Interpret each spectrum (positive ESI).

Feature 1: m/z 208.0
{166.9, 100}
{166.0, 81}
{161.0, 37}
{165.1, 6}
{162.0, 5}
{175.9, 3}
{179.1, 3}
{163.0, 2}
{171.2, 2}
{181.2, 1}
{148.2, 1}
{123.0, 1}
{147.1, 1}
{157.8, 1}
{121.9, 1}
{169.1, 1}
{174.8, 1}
Reads as inorganic or metal-containing ion. A better scan would help confirm this. It comes off at 18.9 min.

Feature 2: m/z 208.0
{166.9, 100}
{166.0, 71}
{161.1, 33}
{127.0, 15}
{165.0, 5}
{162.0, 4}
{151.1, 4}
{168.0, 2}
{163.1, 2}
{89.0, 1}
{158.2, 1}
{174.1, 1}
Reads as inorganic or metal-containing ion. A better scan would help confirm this. It comes off at 18.9 min.

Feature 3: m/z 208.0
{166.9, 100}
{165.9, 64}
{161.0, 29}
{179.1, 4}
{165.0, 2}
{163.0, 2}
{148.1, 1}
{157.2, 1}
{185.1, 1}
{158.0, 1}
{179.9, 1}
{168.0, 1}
Reads as inorganic or metal-containing ion. A better scan would help confirm this. It comes off at 18.9 min.

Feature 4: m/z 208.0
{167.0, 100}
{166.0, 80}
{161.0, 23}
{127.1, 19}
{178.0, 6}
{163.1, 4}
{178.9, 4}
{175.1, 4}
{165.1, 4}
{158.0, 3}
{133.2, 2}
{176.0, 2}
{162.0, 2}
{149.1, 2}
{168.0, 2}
Reads as inorganic or metal-containing ion. A better scan would help confirm this. It comes off at 18.9 min.

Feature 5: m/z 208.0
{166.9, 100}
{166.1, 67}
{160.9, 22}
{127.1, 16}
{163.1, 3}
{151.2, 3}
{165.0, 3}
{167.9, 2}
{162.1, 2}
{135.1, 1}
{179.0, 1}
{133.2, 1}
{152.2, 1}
Reads as inorganic or metal-containing ion. A better scan would help confirm this. It comes off at 19.0 min.

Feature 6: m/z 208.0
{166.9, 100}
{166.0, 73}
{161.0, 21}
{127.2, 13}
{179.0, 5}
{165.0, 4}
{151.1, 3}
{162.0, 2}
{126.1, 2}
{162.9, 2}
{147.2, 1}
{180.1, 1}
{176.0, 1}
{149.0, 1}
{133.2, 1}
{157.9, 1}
Reads as inorganic or metal-containing ion. A better scan would help confirm this. It comes off at 19.0 min.

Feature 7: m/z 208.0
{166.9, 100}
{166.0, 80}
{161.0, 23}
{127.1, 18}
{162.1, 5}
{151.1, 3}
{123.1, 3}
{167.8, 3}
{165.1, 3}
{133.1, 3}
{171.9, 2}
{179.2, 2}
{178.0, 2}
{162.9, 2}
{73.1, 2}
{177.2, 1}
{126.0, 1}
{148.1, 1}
Reads as inorganic or metal-containing ion. A better scan would help confirm this. It comes off at 19.0 min.

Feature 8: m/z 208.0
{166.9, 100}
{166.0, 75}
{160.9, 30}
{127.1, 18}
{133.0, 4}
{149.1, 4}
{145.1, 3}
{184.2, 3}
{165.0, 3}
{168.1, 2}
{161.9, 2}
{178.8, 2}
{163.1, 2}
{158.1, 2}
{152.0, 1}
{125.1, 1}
Reads as inorganic or metal-containing ion. A better scan would help confirm this. It comes off at 19.0 min.

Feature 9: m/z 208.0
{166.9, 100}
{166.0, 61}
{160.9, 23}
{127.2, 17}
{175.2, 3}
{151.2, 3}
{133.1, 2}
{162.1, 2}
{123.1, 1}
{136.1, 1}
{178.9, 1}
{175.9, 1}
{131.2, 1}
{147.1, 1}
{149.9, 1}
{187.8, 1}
Reads as inorganic or metal-containing ion. A better scan would help confirm this. It comes off at 19.0 min.

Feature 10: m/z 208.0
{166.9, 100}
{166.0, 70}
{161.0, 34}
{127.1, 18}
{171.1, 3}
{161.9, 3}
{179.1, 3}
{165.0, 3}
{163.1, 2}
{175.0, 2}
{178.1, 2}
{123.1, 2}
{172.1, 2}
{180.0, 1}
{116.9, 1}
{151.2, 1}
Reads as inorganic or metal-containing ion. A better scan would help confirm this. It comes off at 19.1 min.

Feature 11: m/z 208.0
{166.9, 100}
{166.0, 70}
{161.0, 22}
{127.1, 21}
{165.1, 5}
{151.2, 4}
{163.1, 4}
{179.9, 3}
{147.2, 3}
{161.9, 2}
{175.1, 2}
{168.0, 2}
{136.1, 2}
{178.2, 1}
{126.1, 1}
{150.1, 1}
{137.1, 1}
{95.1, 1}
Reads as inorganic or metal-containing ion. A better scan would help confirm this. It comes off at 19.1 min.

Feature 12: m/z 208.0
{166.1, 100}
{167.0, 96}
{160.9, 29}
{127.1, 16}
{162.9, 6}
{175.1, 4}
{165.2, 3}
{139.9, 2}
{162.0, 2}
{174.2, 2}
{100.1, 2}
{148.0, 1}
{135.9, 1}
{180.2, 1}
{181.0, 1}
Reads as inorganic or metal-containing ion. A better scan would help confirm this. It comes off at 19.1 min.

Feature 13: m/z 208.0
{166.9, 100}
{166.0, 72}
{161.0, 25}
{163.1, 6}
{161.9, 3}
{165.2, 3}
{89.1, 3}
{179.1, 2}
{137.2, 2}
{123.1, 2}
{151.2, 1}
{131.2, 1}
Reads as inorganic or metal-containing ion. A better scan would help confirm this. It comes off at 19.1 min.

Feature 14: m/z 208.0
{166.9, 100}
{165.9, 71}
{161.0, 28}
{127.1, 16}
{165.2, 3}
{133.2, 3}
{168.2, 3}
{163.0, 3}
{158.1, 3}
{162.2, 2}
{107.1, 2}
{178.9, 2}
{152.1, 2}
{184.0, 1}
Reads as inorganic or metal-containing ion. It comes off at 19.1 min.

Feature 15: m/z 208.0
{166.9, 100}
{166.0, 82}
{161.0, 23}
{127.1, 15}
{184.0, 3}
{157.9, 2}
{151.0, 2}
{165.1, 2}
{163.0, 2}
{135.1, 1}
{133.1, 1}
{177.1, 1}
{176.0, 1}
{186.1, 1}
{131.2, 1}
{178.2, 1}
Reads as inorganic or metal-containing ion. A better scan would help confirm this. It comes off at 19.2 min.

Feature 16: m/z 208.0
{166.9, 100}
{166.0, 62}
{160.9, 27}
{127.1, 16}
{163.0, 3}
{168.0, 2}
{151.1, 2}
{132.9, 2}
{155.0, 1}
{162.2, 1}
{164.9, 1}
Reads as inorganic or metal-containing ion. A better scan would help confirm this. It comes off at 19.2 min.

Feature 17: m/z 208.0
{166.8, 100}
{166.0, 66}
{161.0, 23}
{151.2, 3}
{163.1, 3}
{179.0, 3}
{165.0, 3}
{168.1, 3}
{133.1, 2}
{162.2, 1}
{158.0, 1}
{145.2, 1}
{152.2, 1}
Reads as inorganic or metal-containing ion. A better scan would help confirm this. It comes off at 19.2 min.

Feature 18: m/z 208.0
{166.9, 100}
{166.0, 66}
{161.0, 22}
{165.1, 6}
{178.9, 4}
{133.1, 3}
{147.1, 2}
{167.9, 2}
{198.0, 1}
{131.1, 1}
Reads as inorganic or metal-containing ion. A better scan would help confirm this. It comes off at 19.2 min.

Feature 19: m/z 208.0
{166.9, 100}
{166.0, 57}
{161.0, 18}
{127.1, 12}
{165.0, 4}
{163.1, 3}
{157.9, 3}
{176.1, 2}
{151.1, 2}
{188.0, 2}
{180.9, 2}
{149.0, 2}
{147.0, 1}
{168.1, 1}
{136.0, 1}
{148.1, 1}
Reads as inorganic or metal-containing ion. A better scan would help confirm this. It comes off at 19.2 min.

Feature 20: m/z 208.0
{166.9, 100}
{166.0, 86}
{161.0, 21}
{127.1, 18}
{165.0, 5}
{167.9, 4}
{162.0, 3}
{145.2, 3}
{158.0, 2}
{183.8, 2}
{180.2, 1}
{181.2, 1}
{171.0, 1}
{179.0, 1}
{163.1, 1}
Reads as inorganic or metal-containing ion. A better scan would help confirm this. It comes off at 19.3 min.

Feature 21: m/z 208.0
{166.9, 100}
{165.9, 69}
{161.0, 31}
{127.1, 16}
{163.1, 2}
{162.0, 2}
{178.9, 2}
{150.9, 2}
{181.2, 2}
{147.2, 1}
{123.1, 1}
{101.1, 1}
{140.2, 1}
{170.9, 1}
Reads as inorganic or metal-containing ion. A better scan would help confirm this. It comes off at 19.3 min.

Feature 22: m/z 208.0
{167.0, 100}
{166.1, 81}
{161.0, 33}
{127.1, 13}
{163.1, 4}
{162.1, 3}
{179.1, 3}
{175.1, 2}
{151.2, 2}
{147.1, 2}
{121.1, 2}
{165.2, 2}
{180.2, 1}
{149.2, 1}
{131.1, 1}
Reads as inorganic or metal-containing ion. A better scan would help confirm this. It comes off at 19.3 min.

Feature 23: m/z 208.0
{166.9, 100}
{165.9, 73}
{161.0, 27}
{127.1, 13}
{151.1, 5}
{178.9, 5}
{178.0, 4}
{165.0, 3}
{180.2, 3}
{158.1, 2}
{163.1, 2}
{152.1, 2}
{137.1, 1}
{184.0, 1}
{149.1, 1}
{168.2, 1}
Reads as inorganic or metal-containing ion. A better scan would help confirm this. It comes off at 19.3 min.

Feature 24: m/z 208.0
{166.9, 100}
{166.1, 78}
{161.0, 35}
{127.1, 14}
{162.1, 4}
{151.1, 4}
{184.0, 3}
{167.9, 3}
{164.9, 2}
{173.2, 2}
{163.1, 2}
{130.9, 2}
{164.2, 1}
Reads as inorganic or metal-containing ion. A better scan would help confirm this. It comes off at 19.3 min.

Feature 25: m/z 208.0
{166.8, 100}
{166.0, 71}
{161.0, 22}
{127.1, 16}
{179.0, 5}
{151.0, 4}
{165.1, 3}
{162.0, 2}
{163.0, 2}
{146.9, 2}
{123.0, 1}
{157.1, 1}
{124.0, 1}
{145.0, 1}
Reads as inorganic or metal-containing ion. A better scan would help confirm this. It comes off at 19.4 min.

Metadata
Source: Thalassiosira pseudonana
Acquired on: Thermo Scientific LTQ FT Ultra
Method: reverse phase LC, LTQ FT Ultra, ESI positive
Extract: 90:10 water:acetonitrile
Study: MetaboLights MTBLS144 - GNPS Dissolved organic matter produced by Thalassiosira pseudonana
Keywords: Thalassiosira pseudonana
